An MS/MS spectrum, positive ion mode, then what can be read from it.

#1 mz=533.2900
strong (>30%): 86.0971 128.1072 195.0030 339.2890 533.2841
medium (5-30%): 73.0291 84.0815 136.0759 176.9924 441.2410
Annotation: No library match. No confident formula. By mass alone: 86.0971 C5H12N+, 84.0815 C5H10N+, 73.0291 C3H5O2+. Observed at 10.5 min.

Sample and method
Organism: Nostoc punctiforme
Acquired on: Q Exactive
Preparation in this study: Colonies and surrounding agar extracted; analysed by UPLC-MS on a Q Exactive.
Extract: colony and surrounding agar
Strain: ATCC 29133 (PCC 73102)
Genotype: wild type
Project: Nostoc punctiforme ATCC 29133
Accession: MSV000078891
